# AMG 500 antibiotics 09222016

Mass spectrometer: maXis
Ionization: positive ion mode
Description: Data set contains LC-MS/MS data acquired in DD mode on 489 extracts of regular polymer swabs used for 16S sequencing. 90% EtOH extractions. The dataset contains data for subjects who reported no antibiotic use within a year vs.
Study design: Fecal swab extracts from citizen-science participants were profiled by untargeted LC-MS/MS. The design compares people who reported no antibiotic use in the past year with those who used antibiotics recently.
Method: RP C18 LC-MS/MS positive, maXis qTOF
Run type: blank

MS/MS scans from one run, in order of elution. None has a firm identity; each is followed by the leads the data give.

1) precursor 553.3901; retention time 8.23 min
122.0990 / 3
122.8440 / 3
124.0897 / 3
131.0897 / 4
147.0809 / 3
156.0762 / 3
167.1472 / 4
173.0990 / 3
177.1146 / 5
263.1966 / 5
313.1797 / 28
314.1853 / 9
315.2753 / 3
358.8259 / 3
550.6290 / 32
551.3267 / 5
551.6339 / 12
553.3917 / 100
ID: Not annotated.

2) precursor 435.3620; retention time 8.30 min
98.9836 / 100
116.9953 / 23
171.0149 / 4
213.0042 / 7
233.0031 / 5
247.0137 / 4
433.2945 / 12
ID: [M+H]+ of C24H51O4P; best candidate, uncertain: Tris(2-ethylhexyl)phosphate, CCCCC(CC)COP(=O)(OCC(CC)CCCC)OCC(CC)CCCC. Likely class: Organic phosphoric acids and derivatives. This scan alone may not settle the call.
Peak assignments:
- 98.9836 H4O4P+
Possible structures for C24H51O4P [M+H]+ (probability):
- Tris(2-ethylhexyl)phosphate, CCCCC(CC)COP(=O)(OCC(CC)CCCC)OCC(CC)CCCC, p=63%
- dodecyl dihexyl phosphate, CCCCCCCCCCCCOP(=O)(OCCCCCC)OCCCCCC, p=4%
- other, p=33%

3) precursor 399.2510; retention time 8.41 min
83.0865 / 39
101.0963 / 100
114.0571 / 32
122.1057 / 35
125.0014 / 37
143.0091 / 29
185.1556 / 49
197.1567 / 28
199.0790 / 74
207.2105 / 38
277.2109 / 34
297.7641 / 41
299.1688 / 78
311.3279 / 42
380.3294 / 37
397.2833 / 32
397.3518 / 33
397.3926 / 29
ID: [M+H]+ of C18H39O7P; best candidate, uncertain: Tri(butoxyethyl)phosphate, CCCCOCCOP(=O)(OCCOCCCC)OCCOCCCC. Some main peaks are unassigned, so the spectrum may be mixed.

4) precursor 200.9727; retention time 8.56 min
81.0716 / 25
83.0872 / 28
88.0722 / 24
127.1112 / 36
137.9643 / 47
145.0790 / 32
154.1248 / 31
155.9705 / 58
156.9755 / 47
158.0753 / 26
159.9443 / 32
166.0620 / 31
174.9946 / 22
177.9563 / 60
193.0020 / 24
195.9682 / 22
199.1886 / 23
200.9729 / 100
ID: No confident match or formula.

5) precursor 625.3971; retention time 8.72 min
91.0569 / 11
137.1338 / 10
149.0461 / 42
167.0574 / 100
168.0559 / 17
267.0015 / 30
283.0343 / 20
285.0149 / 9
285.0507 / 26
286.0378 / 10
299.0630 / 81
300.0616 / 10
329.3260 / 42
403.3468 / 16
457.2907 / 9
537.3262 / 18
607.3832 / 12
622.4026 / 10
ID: Losses from the precursor: H2O to 607.3832.

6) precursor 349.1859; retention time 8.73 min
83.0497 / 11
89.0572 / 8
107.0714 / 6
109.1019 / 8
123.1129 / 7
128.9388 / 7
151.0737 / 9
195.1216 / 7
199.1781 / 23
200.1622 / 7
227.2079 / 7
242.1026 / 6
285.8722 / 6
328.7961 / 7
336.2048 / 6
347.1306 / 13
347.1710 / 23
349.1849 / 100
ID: No annotation.

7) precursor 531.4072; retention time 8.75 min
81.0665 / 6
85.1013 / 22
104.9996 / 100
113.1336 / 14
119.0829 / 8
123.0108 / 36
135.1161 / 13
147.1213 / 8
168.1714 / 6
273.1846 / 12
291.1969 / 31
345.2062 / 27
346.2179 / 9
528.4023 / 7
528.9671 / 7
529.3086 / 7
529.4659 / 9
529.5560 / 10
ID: [M+H]+ of C30H58O5S; probably CCCCCCCCCCCCOC(=O)CCSCCC(=O)OCCCCCCC(O)CCCCC or a near isomer. Likely class: Carboxylic acids and derivatives.
Peak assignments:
- 273.1846 C18H25O2+
- 135.1161 C10H15+
- 123.0108 C3H7O3S+
- 104.9996 C3H5O2S+
- 85.1013 C6H13+
Possible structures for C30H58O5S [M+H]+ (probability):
- Didodecyl 3,3'-sulphinylbispropionate, CCCCCCCCCCCCOC(=O)CC[S+]([O-])CCC(=O)OCCCCCCCCCCCC, p=19%
- CCCCCCCCCCCCOC(=O)CCSCCC(=O)OCCCCCCC(O)CCCCC, p=8%
- other, p=73%

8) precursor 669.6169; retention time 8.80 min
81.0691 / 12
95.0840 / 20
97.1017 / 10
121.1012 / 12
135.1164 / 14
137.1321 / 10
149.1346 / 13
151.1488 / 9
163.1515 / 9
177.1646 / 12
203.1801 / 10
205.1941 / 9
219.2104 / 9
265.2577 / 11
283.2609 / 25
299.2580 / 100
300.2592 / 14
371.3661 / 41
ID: Tentative formulas, best first: C45H81O3+ 0.71. The first would be C45H80O3 as [M+H]+. If C45H81O3+: assigned ions: 371.3661 C27H47+, 299.2580 C18H35O3+, 219.2104 C16H27+, 205.1941 C15H25+, 203.1801 C15H23+, 177.1646 C13H21+, 151.1488 C11H19+, 137.1321 C10H17+, 135.1164 C10H15+, 121.1012 C9H13+, 97.1017 C7H13+, 81.0691 C6H9+.
